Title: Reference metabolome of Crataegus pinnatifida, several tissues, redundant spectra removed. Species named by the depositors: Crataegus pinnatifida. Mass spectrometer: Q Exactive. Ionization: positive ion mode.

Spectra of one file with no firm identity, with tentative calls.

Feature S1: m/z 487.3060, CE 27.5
x=57.0343 y=16 [C3H5O+] / x=57.0707 y=9 [C4H9+] / x=65.0392 y=5 [C5H5+] / x=67.0549 y=76 [C5H7+] / x=69.0342 y=63 [C4H5O+]
x=71.0498 y=27 [C4H7O+] / x=81.0704 y=6 [C6H9+] / x=83.0497 y=14 [C5H7O+] / x=85.0652 y=9 [C5H9O+] / x=91.0547 y=5 [C7H7+]
x=93.0704 y=9 [C7H9+] / x=95.0495 y=76 [C6H7O+] / x=95.0860 y=6 [C7H11+] / x=105.0700 y=8 [C8H9+] / x=107.0858 y=9 [C8H11+]
x=113.0599 y=100 [C6H9O2+] / x=119.0856 y=6 [C9H11+] / x=121.1012 y=5 [C9H13+] / x=131.0854 y=6 [C10H11+] / x=133.1009 y=5 [C10H13+]
x=135.1165 y=8 [C10H15+] / x=145.1012 y=6 [C11H13+] / x=159.1164 y=5 [C12H15+] / x=293.2278 y=7 / x=321.2201 y=6
x=339.2313 y=49 [C23H31O2+ (C6H12O4 lost)] / x=357.2415 y=11 [C23H33O3+ (C6H10O3 lost)] / x=375.2523 y=9 [C23H35O4+ (C6H8O2 lost)]
-> Best ion formula, uncertain: C29H43O6+. (p = 0.59).
Chance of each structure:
  Desglucocoroloside, CC1OC(OC2CCC3(C)C(CCC4C3CCC3(C)C(C5=CC(=O)OC5)CCC43O)C2)CC(O)C1O as [M+H-H2O]+: 15%
  CC1OC(OC2CCC3(C)C(CCC4C3CCC3(C)C(C5=CC(=O)OC5)CCC43O)C2)C=CC1O as [M+H]+: 9%
  something else: 76%

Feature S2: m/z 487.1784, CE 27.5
x=69.0341 y=4 [C4H5O+] / x=69.0704 y=1 [C5H9+] / x=79.0546 y=2 [C6H7+] / x=81.0704 y=4 [C6H9+] / x=85.0289 y=5 [C4H5O2+]
x=87.0443 y=2 [C4H7O2+] / x=92.0927 y=2 / x=95.0107 y=2 [C3H4NaO2+] / x=97.0288 y=1 [C5H5O2+] / x=97.0652 y=13 [C6H9O+]
x=98.0682 y=2 / x=111.0806 y=2 [C7H11O+] / x=113.0207 y=2 [C3H6NaO3+] / x=135.0437 y=2 [C8H7O2+] / x=139.0753 y=2 [C8H11O2+]
x=157.0861 y=6 [C8H13O3+] / x=163.0388 y=9 [C9H7O3+] / x=175.0965 y=6 [C8H15O4+] / x=185.0421 y=8 [C6H10NaO5+] / x=201.0383 y=1
x=203.0516 y=2 / x=205.0468 y=19 [C9H10NaO4+] / x=237.0297 y=1 / x=250.0804 y=17 [C11H15NaO5+•] / x=259.0792 y=5 [C9H16NaO7+]
x=293.0987 y=2 / x=383.1313 y=2 [C16H24NaO9+ (C4H8O3 lost)] / x=487.1774 y=100 [C20H32NaO12+ (precursor)]
-> Best ion formula, uncertain: C20H32NaO12+. (p = 0.59)

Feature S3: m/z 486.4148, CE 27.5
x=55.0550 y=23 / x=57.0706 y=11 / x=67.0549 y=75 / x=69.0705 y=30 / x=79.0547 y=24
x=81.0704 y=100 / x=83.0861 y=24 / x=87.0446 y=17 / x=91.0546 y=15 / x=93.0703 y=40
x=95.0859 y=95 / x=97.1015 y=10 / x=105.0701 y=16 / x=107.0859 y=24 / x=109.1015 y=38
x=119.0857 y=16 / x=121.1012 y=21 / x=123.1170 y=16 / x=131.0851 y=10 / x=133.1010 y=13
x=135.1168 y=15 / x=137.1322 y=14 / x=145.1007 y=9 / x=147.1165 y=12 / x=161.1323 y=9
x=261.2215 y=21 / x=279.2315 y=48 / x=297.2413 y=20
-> Small ions: 161.1323 C12H17+, 147.1165 C11H15+, 145.1007 C11H13+, 137.1322 C10H17+, 135.1168 C10H15+, 133.1010 C10H13+, 123.1170 C9H15+, 121.1012 C9H13+, 119.0857 C9H11+, 109.1015 C8H13+, 107.0859 C8H11+, 105.0701 C8H9+, 97.1015 C7H13+, 95.0859 C7H11+, 93.0703 C7H9+, 91.0546 C7H7+, 87.0446 C4H7O2+, 83.0861 C6H11+, 81.0704 C6H9+, 79.0547 C6H7+. Possible markers: 91.0546 (benzyl or tropylium).

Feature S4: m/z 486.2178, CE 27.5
x=57.0342 y=3 / x=57.0706 y=6 [C4H9+] / x=67.0549 y=1 / x=69.0342 y=7 [C4H5O+] / x=69.0705 y=22 [C5H9+]
x=71.0498 y=84 [C4H7O+] / x=71.0861 y=3 / x=79.0546 y=1 / x=81.0705 y=1 / x=83.0861 y=9 [C6H11+]
x=85.0290 y=9 [C4H5O2+] / x=85.0653 y=4 [C5H9O+] / x=87.0083 y=4 [C3H3O3+] / x=87.0447 y=2 / x=93.0702 y=5 [C7H9+]
x=97.0287 y=6 [C5H5O2+] / x=97.0651 y=33 [C6H9O+] / x=109.0651 y=2 / x=111.0806 y=17 [C7H11O+] / x=113.0598 y=6 [C6H9O2+]
x=115.0754 y=13 [C6H11O2+] / x=127.0754 y=12 [C7H11O2+] / x=131.0702 y=100 [C6H11O3+] / x=139.0751 y=18 [C8H11O2+] / x=145.0862 y=8 [C7H13O3+]
x=157.0858 y=20 [C8H13O3+] / x=175.0962 y=86 [C8H15O4+] / x=337.1487 y=5 [C14H25O9+ (C5H11NO4 lost)]
-> Best ion formula, uncertain: C19H36NO13+. (p = 0.57)

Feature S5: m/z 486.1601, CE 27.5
x=57.0342 y=12 [C3H5O+] / x=69.0341 y=31 [C4H5O+] / x=71.0497 y=5 [C4H7O+] / x=81.0704 y=16 [C6H9+] / x=83.0860 y=4
x=85.0288 y=29 [C4H5O2+] / x=87.0444 y=15 [C4H7O2+] / x=93.0702 y=6 [C7H9+] / x=95.0858 y=4 [C7H11+] / x=97.0287 y=18 [C5H5O2+]
x=97.0649 y=6 [C6H9O+] / x=99.0442 y=4 / x=99.0806 y=6 [C6H11O+] / x=109.1013 y=5 [C8H13+] / x=115.0390 y=9 [C5H7O3+]
x=118.0649 y=4 [C8H8N+] / x=121.1010 y=7 [C9H13+] / x=122.0599 y=4 / x=127.0753 y=5 [C7H11O2+] / x=133.0495 y=6 [C5H9O4+]
x=139.1113 y=10 [C9H15O+] / x=146.0599 y=15 [C9H8NO+] / x=157.1221 y=21 [C9H17O2+] / x=174.0546 y=100 [C10H8NO2+] / x=192.0651 y=43 [C10H10NO3+]
x=193.0496 y=5 [C10H9O4+] / x=354.1172 y=70 / x=486.1588 y=12 [C21H28NO12+ (precursor)]
-> Likely formula C21H27NO12 ([M+H]+, ion C21H28NO12+). (p = 0.81)

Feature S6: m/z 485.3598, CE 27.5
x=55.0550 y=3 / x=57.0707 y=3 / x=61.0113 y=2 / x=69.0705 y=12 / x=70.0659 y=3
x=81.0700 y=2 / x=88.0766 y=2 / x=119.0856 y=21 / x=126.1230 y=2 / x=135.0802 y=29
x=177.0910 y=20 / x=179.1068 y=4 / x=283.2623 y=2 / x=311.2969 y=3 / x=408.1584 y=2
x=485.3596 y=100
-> Candidate ion formulas, none certain: C29H50NaO4+ (score 0.09, explains 60%). Small ions: 135.0802 C9H11O+, 119.0856 C9H11+, 81.0700 C6H9+, 69.0705 C5H9+.

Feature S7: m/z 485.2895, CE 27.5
x=55.0551 y=7 [C4H7+] / x=57.0343 y=18 [C3H5O+] / x=57.0706 y=12 [C4H9+] / x=65.0393 y=8 [C5H5+] / x=67.0549 y=65 [C5H7+]
x=69.0341 y=56 [C4H5O+] / x=71.0497 y=31 [C4H7O+] / x=81.0705 y=7 [C6H9+] / x=83.0497 y=11 [C5H7O+] / x=85.0652 y=8 [C5H9O+]
x=91.0548 y=4 / x=93.0703 y=4 / x=95.0495 y=88 [C6H7O+] / x=95.0859 y=10 [C7H11+] / x=105.0703 y=7 [C8H9+]
x=107.0857 y=10 [C8H11+] / x=109.1009 y=4 / x=113.0599 y=100 [C6H9O2+] / x=119.0854 y=12 [C9H11+] / x=121.1010 y=7 [C9H13+]
x=125.0596 y=8 [C7H9O2+] / x=133.1012 y=4 [C10H13+] / x=145.1015 y=4 / x=157.1007 y=4 [C12H13+] / x=159.1165 y=7 [C12H15+]
x=173.1326 y=4 / x=201.1636 y=3 / x=355.2257 y=4
-> Likely formula C29H40O6 ([M+H]+, ion C29H41O6+). (p = 0.76)

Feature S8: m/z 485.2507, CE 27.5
x=67.0550 y=1 [C5H7+] / x=69.0707 y=1 [C5H9+] / x=79.0547 y=1 [C6H7+] / x=81.0705 y=1 [C6H9+] / x=83.0861 y=1 [C6H11+]
x=92.0885 y=3 / x=93.0703 y=1 [C7H9+] / x=95.0861 y=2 [C7H11+] / x=105.0704 y=1 [C8H9+] / x=107.0857 y=4 [C8H11+]
x=109.1015 y=1 [C8H13+] / x=119.0857 y=4 [C9H11+] / x=121.1011 y=2 [C9H13+] / x=133.1014 y=1 [C10H13+] / x=135.1178 y=1 [C10H15+]
x=145.1010 y=1 [C11H13+] / x=147.1170 y=1 [C11H15+] / x=166.1704 y=1 / x=175.1483 y=1 [C13H19+] / x=185.1321 y=1 [C14H17+]
x=187.1473 y=1 [C14H19+] / x=217.0466 y=5 [C10H10NaO4+] / x=272.2063 y=1 / x=291.1924 y=11 [C16H28NaO3+ (C10H10O4 lost)] / x=421.3102 y=1
x=439.3182 y=1 / x=467.3156 y=1 / x=485.2504 y=100 [C26H38NaO7+ (precursor)]
-> Best ion formula, uncertain: C26H38NaO7+. (p = 0.79)

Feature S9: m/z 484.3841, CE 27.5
x=55.0550 y=7 [C4H7+] / x=57.0707 y=52 [C4H9+] / x=67.0549 y=9 [C5H7+] / x=69.0706 y=8 [C5H9+] / x=71.0862 y=41 [C5H11+]
x=73.0654 y=9 [C4H9O+] / x=81.0705 y=13 [C6H9+] / x=83.0860 y=7 [C6H11+] / x=85.1016 y=34 [C6H13+] / x=89.0602 y=100 [C4H9O2+]
x=93.0702 y=8 [C7H9+] / x=95.0859 y=23 [C7H11+] / x=105.0703 y=8 [C8H9+] / x=107.0858 y=13 [C8H11+] / x=109.1014 y=20 [C8H13+]
x=119.0856 y=10 [C9H11+] / x=121.1012 y=16 [C9H13+] / x=123.1169 y=6 [C9H15+] / x=133.0860 y=29 [C6H13O3+] / x=135.1165 y=9 [C10H15+]
x=149.1326 y=8 [C11H17+] / x=177.1124 y=12 [C8H17O4+] / x=229.2155 y=7 [C14H29O2+] / x=273.2415 y=7 / x=313.2729 y=7
x=327.2012 y=10 [C14H31O8+ (C10H23N lost)] / x=425.3774 y=8 / x=467.3578 y=28 [C24H51O8+ (NH3 lost)]
-> Likely formula C24H50O8 ([M+NH4]+, ion C24H54NO8+). Class: Organooxygen compounds. (p = 0.79).
Chance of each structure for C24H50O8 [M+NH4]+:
  CCCCCCCCCCOCCOCCOCCOCCOCCOCCOCCO: 44%
  something else: 56%

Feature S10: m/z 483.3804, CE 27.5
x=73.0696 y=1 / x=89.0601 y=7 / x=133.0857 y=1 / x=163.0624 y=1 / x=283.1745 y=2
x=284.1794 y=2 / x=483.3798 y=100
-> Small ions: 133.0857 C6H13O3+, 89.0601 C4H9O2+. Possible markers: 133.0857 (polyethylene glycol unit), 89.0601 (polyethylene glycol unit).

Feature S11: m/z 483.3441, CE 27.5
x=67.0550 y=1 [C5H7+] / x=79.0546 y=1 [C6H7+] / x=81.0705 y=1 [C6H9+] / x=92.0912 y=2 / x=93.0702 y=1 [C7H9+]
x=95.0859 y=1 [C7H11+] / x=105.0704 y=1 [C8H9+] / x=107.0860 y=2 [C8H11+] / x=119.0857 y=1 [C9H11+] / x=131.0857 y=1 [C10H11+]
x=133.1013 y=2 [C10H13+] / x=173.1316 y=1 [C13H17+] / x=187.1483 y=1 [C14H19+] / x=437.3031 y=1 [C27H42NaO3+ (C2H6O lost)] / x=483.3445 y=100 [C29H48NaO4+ (precursor)]
-> Best ion formula, uncertain: C29H48NaO4+. (p = 0.61)

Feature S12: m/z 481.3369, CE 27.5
x=55.0550 y=24 [C4H7+] / x=57.0707 y=21 [C4H9+] / x=67.0549 y=35 [C5H7+] / x=69.0705 y=57 [C5H9+] / x=71.0499 y=8 [C4H7O+]
x=71.0861 y=8 [C5H11+] / x=79.0547 y=19 [C6H7+] / x=81.0704 y=78 [C6H9+] / x=83.0860 y=32 [C6H11+] / x=85.0288 y=10 [C4H5O2+]
x=93.0703 y=36 [C7H9+] / x=95.0858 y=100 [C7H11+] / x=97.1015 y=21 [C7H13+] / x=107.0858 y=32 [C8H11+] / x=109.1014 y=56 [C8H13+]
x=111.1169 y=9 [C8H15+] / x=121.1011 y=32 [C9H13+] / x=123.1167 y=22 [C9H15+] / x=135.1168 y=28 [C10H15+] / x=137.0596 y=11 [C8H9O2+]
x=137.1323 y=9 [C10H17+] / x=149.1323 y=16 [C11H17+] / x=177.1638 y=9 [C13H21+] / x=191.1793 y=10 [C14H23+] / x=247.2415 y=25 [C18H31+]
x=265.2521 y=13 / x=283.2631 y=18 [C18H35O2+ (C6H14O7 lost)] / x=301.2747 y=9 [C18H37O3+ (C6H12O6 lost)]
-> Likely formula C24H48O9 ([M+H]+, ion C24H49O9+). Class: Fatty Acyls. (p = 0.77)

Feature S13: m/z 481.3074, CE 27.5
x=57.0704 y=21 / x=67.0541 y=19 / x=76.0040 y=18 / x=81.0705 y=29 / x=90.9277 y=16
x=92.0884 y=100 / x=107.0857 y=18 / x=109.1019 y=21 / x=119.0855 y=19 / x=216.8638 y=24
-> Small ions: 119.0855 C9H11+, 107.0857 C8H11+, 67.0541 C5H7+, 57.0704 C4H9+.

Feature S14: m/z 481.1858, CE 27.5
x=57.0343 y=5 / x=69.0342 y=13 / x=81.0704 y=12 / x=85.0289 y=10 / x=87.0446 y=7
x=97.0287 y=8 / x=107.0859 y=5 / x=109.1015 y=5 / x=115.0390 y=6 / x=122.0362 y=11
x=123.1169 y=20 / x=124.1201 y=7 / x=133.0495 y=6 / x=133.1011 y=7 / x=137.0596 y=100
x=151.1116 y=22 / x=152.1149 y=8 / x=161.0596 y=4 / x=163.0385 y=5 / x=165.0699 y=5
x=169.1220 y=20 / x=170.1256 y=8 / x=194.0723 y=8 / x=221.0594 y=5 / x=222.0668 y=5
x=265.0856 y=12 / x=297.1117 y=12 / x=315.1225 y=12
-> Candidate ion formulas, none certain: C27H29O8+ (score 0.84, explains 84%). Assuming C27H29O8+: fragment formulas: 315.1225 C18H19O5+, 297.1117 C18H17O4+, 265.0856 C17H13O3+, 221.0594 C15H9O2+, 169.1220 C10H17O2+, 165.0699 C13H9+, 163.0385 C9H7O3+, 161.0596 C10H9O2+, 151.1116 C10H15O+, 137.0596 C8H9O2+, 133.1011 C10H13+, 133.0495 C5H9O4+, 123.1169 C9H15+, 115.0390 C5H7O3+, 109.1015 C8H13+, 107.0859 C8H11+, 97.0287 C5H5O2+, 87.0446 C4H7O2+, 85.0289 C4H5O2+, 81.0704 C6H9+, 69.0342 C4H5O+, 57.0343 C3H5O+.

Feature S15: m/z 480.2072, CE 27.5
x=57.0343 y=23 [C3H5O+] / x=59.0497 y=5 [C3H7O+] / x=69.0341 y=68 [C4H5O+] / x=81.0340 y=9 [C5H5O+] / x=85.0289 y=53 [C4H5O2+]
x=87.0445 y=38 [C4H7O2+] / x=91.0547 y=15 [C7H7+] / x=95.0494 y=9 [C6H7O+] / x=97.0287 y=42 [C5H5O2+] / x=109.0284 y=5 [C6H5O2+]
x=115.0391 y=34 [C5H7O3+] / x=119.0492 y=14 [C8H7O+] / x=121.0284 y=100 [C7H5O2+] / x=127.0386 y=10 [C6H7O3+] / x=133.0494 y=33 [C5H9O4+]
x=139.0389 y=13 [C7H7O3+] / x=145.0490 y=5 [C6H9O4+] / x=151.0752 y=75 [C9H11O2+] / x=165.0909 y=13 [C10H13O2+] / x=167.0699 y=5 [C9H11O3+]
x=169.0854 y=7 [C9H13O3+] / x=179.0697 y=8 [C10H11O3+] / x=193.0858 y=14 [C11H13O3+] / x=235.0952 y=5 / x=247.0964 y=7 [C14H15O4+]
x=265.0712 y=6 / x=265.1062 y=9 / x=283.0808 y=18
-> [M+NH4]+ of C20H30O12; a weak lead is COc1cc(CCOC2OC(COC3OCC(O)(CO)C3O)C(O)C(O)C2O)ccc1O or something close to it. (p = 0.50).
Chance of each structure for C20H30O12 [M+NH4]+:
  COc1cc(CCOC2OC(COC3OCC(O)(CO)C3O)C(O)C(O)C2O)ccc1O: 13%
  COc1cc(CCO)ccc1OC1OC(COC2OCC(O)(CO)C2O)C(O)C(O)C1O: 5%
  something else: 82%

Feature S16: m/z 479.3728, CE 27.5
x=55.0550 y=55 [C4H7+] / x=57.0707 y=29 [C4H9+] / x=67.0549 y=28 [C5H7+] / x=69.0705 y=72 [C5H9+] / x=71.0498 y=20 [C4H7O+]
x=71.0861 y=10 [C5H11+] / x=81.0704 y=77 [C6H9+] / x=83.0861 y=44 [C6H11+] / x=93.0701 y=17 [C7H9+] / x=95.0858 y=63 [C7H11+]
x=97.1014 y=19 [C7H13+] / x=99.0440 y=7 [C5H7O2+] / x=107.0859 y=23 [C8H11+] / x=109.0653 y=14 [C7H9O+] / x=109.1013 y=39 [C8H13+]
x=121.1014 y=7 [C9H13+] / x=123.1169 y=7 [C9H15+] / x=125.0595 y=67 [C7H9O2+] / x=127.0390 y=23 [C6H7O3+] / x=137.0595 y=100 [C8H9O2+]
x=139.0750 y=24 [C8H11O2+] / x=151.0753 y=16 [C9H11O2+] / x=165.0545 y=6 [C9H9O3+] / x=167.0701 y=36 [C9H11O3+] / x=177.0902 y=32 [C11H13O2+]
x=425.3404 y=8 [C29H45O2+ (3 H2O lost)] / x=443.3510 y=27 [C29H47O3+ (2 H2O lost)] / x=461.3606 y=26
-> Likely formula C29H50O5 ([M+H]+, ion C29H51O5+). (p = 0.79)

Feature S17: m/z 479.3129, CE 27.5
x=55.0550 y=1 [C4H7+] / x=69.0707 y=1 [C5H9+] / x=81.0705 y=2 [C6H9+] / x=95.0861 y=4 [C7H11+] / x=107.0856 y=1 [C8H11+]
x=119.0859 y=2 [C9H11+] / x=133.1012 y=1 [C10H13+] / x=147.1168 y=1 [C11H15+] / x=172.1183 y=1 / x=192.8862 y=1
x=228.1124 y=5 [C13H17NaO2+•] / x=248.0881 y=1 / x=437.3281 y=1 / x=479.3113 y=100 [C29H44NaO4+ (precursor)]
-> Best ion formula, uncertain: C29H44NaO4+. (p = 0.75)

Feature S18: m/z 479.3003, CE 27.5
x=55.0550 y=23 [C4H7+] / x=67.0549 y=18 [C5H7+] / x=79.0546 y=18 [C6H7+] / x=81.0704 y=39 [C6H9+] / x=85.0289 y=41 [C4H5O2+]
x=85.0653 y=32 [C5H9O+] / x=93.0702 y=35 [C7H9+] / x=95.0858 y=35 [C7H11+] / x=100.1124 y=23 / x=105.0701 y=39 [C8H9+]
x=107.0859 y=34 [C8H11+] / x=109.1014 y=25 [C8H13+] / x=119.0854 y=35 [C9H11+] / x=121.1012 y=30 [C9H13+] / x=131.0856 y=23 [C10H11+]
x=133.1011 y=37 [C10H13+] / x=135.1167 y=22 [C10H15+] / x=140.1066 y=19 / x=145.1010 y=53 [C11H13+] / x=147.1167 y=26 [C11H15+]
x=159.1166 y=28 [C12H15+] / x=161.1326 y=23 [C12H17+] / x=168.1377 y=28 / x=210.1484 y=23 / x=211.1482 y=18 [C16H19+]
x=281.2256 y=74 [C21H29+ (C6H14O7 lost)] / x=299.2360 y=100 / x=317.2469 y=20 [C21H33O2+ (C6H10O5 lost)]
-> Composition C27H43O7+; not identified further. Class: Steroids and steroid derivatives. (p = 0.99)

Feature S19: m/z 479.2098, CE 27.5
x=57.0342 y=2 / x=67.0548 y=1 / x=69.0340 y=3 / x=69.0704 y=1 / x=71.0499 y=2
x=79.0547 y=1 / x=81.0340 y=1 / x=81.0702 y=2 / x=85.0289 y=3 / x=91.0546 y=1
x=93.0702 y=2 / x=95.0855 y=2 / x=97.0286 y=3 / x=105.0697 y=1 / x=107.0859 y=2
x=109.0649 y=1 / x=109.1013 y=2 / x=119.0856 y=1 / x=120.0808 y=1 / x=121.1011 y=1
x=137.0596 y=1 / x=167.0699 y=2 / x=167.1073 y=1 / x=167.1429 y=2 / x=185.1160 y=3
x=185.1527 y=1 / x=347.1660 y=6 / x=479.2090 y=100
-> Small ions: 167.1429 C11H19O+, 167.1073 C10H15O2+, 121.1011 C9H13+, 120.0808 C8H10N+, 119.0856 C9H11+, 109.1013 C8H13+, 109.0649 C7H9O+, 107.0859 C8H11+, 105.0697 C8H9+, 97.0286 C5H5O2+, 95.0855 C7H11+, 93.0702 C7H9+, 91.0546 C7H7+, 85.0289 C4H5O2+, 81.0702 C6H9+, 81.0340 C5H5O+, 79.0547 C6H7+, 69.0704 C5H9+, 69.0340 C4H5O+, 67.0548 C5H7+. Possible markers: 91.0546 (benzyl or tropylium).
